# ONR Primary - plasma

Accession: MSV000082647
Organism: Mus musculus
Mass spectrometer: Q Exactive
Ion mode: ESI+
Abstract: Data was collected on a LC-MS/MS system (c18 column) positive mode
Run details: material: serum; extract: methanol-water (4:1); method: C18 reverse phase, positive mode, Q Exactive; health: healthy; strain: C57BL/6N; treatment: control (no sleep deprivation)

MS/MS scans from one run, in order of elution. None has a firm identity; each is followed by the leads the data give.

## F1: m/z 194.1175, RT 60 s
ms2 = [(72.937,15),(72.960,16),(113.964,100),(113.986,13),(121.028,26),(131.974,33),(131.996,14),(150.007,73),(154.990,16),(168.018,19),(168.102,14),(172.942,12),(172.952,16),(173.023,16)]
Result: C11H16NO2+; most likely C11H15NO2 as [M+H]+. No structure assigned. Some main peaks are unassigned, so the spectrum may be mixed.

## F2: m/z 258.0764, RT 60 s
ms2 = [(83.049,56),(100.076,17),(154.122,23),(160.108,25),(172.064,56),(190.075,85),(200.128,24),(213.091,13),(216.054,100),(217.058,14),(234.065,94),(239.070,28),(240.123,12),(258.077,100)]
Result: Fragments with one fitting formula: 160.108 C6H14N3O2+, 100.076 C5H10NO+, 83.049 C5H7O+.

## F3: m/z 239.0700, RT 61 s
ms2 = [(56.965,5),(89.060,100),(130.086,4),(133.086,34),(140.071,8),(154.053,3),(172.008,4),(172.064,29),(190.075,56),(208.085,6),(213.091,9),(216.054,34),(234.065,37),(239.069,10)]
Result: Fragments with one fitting formula: 133.086 C6H13O3+, 89.060 C4H9O2+. Possible markers: 133.086 (polyethylene glycol unit), 89.060 (polyethylene glycol unit).

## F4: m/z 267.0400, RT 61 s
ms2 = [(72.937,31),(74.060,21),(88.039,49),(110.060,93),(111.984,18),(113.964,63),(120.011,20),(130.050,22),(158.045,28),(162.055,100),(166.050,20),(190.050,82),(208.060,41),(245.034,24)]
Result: Fragments with one fitting formula: 130.050 C5H8NO3+, 88.039 C3H6NO2+, 74.060 C3H8NO+.

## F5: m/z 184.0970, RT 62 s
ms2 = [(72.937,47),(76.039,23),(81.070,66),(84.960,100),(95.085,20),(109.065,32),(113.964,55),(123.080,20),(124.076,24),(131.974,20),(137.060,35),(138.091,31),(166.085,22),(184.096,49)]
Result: Tentative composition C9H14NO3+.

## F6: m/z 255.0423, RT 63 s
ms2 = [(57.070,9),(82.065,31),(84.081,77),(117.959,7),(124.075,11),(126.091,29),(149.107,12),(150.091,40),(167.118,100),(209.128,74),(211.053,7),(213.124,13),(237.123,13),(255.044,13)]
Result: Fragments with one fitting formula: 124.075 C7H10NO+, 82.065 C5H8N+, 57.070 C4H9+.

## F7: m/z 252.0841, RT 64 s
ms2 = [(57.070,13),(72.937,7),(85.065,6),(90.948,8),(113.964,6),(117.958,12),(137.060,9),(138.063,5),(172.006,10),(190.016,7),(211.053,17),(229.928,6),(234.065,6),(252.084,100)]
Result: Composition C10H15NNaO5+; not identified further. This ion alone may not settle the call.

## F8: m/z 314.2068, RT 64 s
ms2 = [(85.028,33,"C4H5O2+"),(95.060,11,"C5H7N2+"),(110.071,48,"C5H8N3+"),(120.045,23,"C7H6NO+"),(138.055,14,"C7H8NO2+"),(141.018,15,"C6H5O4+"),(156.077,19,"C6H10N3O2+"),(172.065,11),(190.075,16),(216.054,39),(234.065,39),(239.069,11),(268.202,35,"C14H26N3O2+"),(314.207,100,"precursor")]
Result: Tentative composition C15H28N3O4+. (p = 0.69)

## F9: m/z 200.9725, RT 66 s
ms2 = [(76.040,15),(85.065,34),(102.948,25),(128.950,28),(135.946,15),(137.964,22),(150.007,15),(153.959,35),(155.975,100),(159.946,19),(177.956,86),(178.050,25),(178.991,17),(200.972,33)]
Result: Likely inorganic or metal-containing ion. (p = 0.80)

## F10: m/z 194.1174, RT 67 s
ms2 = [(55.055,3,"C4H7+"),(58.066,17,"C3H8N+"),(95.049,2),(105.000,3),(107.049,3,"C7H7O+"),(109.959,7),(111.968,5),(128.107,3,"C7H14NO+"),(135.044,60,"C8H7O2+"),(136.047,2),(138.066,2),(177.058,3),(188.925,3),(194.117,100,"precursor")]
Result: Tentatively (4-carboxyphenyl)methyl-trimethylazanium, C[N+](C)(C)Cc1ccc(C(=O)O)cc1 or a related isomer (C11H16NO2, [M]+). (p = 0.52).
Possible structures for C11H16NO2 [M]+ (probability): (4-carboxyphenyl)methyl-trimethylazanium, C[N+](C)(C)Cc1ccc(C(=O)O)cc1, p=46%; (3-carboxyphenyl)methyl-trimethylazanium, C[N+](C)(C)Cc1cccc(C(=O)O)c1, p=6%; other, p=48%

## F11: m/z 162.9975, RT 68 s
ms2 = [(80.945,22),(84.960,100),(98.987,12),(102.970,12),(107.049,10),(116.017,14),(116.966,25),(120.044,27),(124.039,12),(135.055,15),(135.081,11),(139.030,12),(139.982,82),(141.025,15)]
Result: Likely inorganic or metal-containing ion. A better scan would help confirm this. (p = 0.78)

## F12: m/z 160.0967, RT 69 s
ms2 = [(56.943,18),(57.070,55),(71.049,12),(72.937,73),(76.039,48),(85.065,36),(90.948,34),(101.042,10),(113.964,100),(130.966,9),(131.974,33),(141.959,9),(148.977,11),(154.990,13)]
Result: C7H14NO3+; most likely C7H13NO3 as [M+H]+. No structure assigned. Some main peaks are unassigned, so the spectrum may be mixed.

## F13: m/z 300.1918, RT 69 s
ms2 = [(74.024,9,"C2H4NO2+"),(84.045,16,"C4H6NO+"),(84.081,57,"C5H10N+"),(126.091,28,"C7H12NO+"),(128.070,20,"C6H10NO2+"),(130.050,53,"C5H8NO3+"),(130.086,24,"C6H12NO2+"),(136.062,67),(176.107,16,"C11H14NO+"),(196.097,17,"C10H14NO3+"),(239.175,17,"C13H23N2O2+"),(254.186,78,"C13H24N3O2+"),(281.149,25),(300.191,100,"precursor")]
Result: Tentative composition C14H26N3O4+. (p = 0.53)

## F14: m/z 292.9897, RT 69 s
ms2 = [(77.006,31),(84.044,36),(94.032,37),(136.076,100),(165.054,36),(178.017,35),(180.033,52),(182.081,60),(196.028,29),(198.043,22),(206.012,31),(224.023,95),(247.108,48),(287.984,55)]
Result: Likely calcium adduct ion: CaC10H9N2O4S+. (p = 0.55)

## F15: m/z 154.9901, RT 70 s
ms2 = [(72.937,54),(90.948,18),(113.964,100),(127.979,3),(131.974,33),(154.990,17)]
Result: Likely inorganic or metal-containing ion. (p = 0.80)

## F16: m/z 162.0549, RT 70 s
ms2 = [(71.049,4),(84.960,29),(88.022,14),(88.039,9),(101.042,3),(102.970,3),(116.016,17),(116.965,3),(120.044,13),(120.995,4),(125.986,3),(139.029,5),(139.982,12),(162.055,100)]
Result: C9H8NO2+; most likely C9H7NO2 as [M+H]+. No structure assigned.

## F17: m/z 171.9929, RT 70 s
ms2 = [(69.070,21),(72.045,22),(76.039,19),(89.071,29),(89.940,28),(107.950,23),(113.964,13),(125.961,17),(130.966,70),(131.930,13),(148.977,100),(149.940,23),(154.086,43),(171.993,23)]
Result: Likely inorganic or metal-containing ion. (p = 0.80)

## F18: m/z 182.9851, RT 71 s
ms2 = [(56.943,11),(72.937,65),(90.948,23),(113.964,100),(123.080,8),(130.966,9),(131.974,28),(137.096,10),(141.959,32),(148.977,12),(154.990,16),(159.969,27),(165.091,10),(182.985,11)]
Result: Likely inorganic or metal-containing ion. (p = 0.80)

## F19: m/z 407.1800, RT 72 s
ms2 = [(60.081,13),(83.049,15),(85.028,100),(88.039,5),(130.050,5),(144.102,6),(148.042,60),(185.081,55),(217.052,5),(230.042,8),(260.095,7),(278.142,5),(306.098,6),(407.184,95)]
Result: Fragments with one fitting formula: 144.102 C7H14NO2+, 88.039 C3H6NO2+, 85.028 C4H5O2+, 83.049 C5H7O+, 60.081 C3H10N+. Possible markers: 85.028 (the acylcarnitine marker).

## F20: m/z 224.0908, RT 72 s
ms2 = [(72.937,11),(76.039,45,"C2H6NO2+"),(107.049,100,"C7H7O+ hydroxybenzyl"),(107.085,16,"C8H11+"),(121.065,10,"C8H9O+"),(121.101,21,"C9H13+"),(141.959,16),(149.096,13,"C10H13O+"),(153.959,10),(155.975,23),(159.969,11),(177.956,12),(200.972,21),(224.090,20,"precursor")]
Result: [M+H]+ of C11H13NO4, probably 2-[3-(4-hydroxyphenyl)propanoylamino]acetic acid, O=C(O)CNC(=O)CCc1ccc(O)cc1. Likely class: Carboxylic acids and derivatives. (p = 0.70).
Possible structures for C11H13NO4 [M+H]+ (probability): 2-[3-(4-hydroxyphenyl)propanoylamino]acetic acid, O=C(O)CNC(=O)CCc1ccc(O)cc1, p=70%; other, p=30%

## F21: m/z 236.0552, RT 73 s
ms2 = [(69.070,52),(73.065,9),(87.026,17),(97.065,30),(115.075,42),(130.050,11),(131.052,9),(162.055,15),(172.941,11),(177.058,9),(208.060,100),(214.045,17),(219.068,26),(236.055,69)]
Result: C11H10NO5+; most likely C11H9NO5 as [M+H]+. No structure assigned.

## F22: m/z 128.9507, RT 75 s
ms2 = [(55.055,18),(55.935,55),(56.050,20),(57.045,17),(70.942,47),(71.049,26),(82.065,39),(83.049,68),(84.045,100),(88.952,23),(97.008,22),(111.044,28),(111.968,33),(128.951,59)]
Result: Likely inorganic or metal-containing ion. A better scan would help confirm this. (p = 0.78)

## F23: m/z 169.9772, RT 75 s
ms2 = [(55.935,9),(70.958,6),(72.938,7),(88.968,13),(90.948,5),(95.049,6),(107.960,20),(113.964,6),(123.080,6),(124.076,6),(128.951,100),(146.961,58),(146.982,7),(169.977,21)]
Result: Likely inorganic or metal-containing ion. (p = 0.80)

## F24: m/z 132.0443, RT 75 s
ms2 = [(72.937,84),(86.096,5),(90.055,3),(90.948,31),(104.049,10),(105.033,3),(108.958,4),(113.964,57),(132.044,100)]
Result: Neutral losses: CO to 104.049. Fragments with one fitting formula: 104.049 C7H6N+.

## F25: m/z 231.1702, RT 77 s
ms2 = [(56.050,8,"C3H6N+"),(69.070,4,"C5H9+"),(86.096,30,"C5H12N+"),(100.076,43,"C5H10NO+"),(109.065,6,"C7H9O+"),(132.102,13,"C6H14NO2+"),(137.060,8),(144.047,5),(168.138,38,"C10H18NO+"),(184.096,8),(185.100,4),(214.144,100,"C11H20NO3+"),(215.147,5),(231.170,19,"precursor")]
Result: Tentatively 2-(5-aminopentanoylamino)-4-methylpentanoic acid, CC(C)CC(NC(=O)CCCCN)C(=O)O or a related isomer (C11H22N2O3, [M+H]+). (p = 0.61).
Possible structures for C11H22N2O3 [M+H]+ (probability): 2-(5-aminopentanoylamino)-4-methylpentanoic acid, CC(C)CC(NC(=O)CCCCN)C(=O)O, p=61%; other, p=39%

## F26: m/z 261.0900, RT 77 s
ms2 = [(56.050,17,"C3H6N+"),(60.045,6,"C2H6NO+"),(74.006,4,"C2H4NS+"),(84.044,100,"C4H6NO+"),(86.097,11,"C5H12N+"),(88.039,14,"C3H6NO2+"),(116.016,6,"C4H6NOS+"),(120.996,6,"C3H5O3S+"),(130.050,95,"C5H8NO3+"),(132.047,6,"C5H10NOS+"),(132.102,9,"C6H14NO2+"),(162.022,22,"C5H8NO3S+"),(169.133,4),(197.128,31,"C10H17N2O2+")]
Result: Tentative composition C10H17N2O4S+. Likely class: Carboxylic acids and derivatives. (p = 0.69)

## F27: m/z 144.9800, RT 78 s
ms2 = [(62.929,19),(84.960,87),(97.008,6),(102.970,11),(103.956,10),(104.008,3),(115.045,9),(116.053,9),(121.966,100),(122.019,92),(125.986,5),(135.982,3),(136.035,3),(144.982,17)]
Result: Likely inorganic or metal-containing ion. (p = 0.80)

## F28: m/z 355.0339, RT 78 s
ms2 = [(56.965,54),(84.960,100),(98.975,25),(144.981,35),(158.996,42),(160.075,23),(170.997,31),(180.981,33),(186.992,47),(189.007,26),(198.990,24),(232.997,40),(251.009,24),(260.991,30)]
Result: Likely calcium adduct ion: CaC13H15O9+. (p = 0.63)

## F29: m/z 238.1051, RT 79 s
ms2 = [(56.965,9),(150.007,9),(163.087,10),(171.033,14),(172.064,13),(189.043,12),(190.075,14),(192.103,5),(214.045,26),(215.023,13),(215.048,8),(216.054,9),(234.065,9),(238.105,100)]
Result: Tentative composition C10H17NNaO4+. This ion alone may not settle the call.
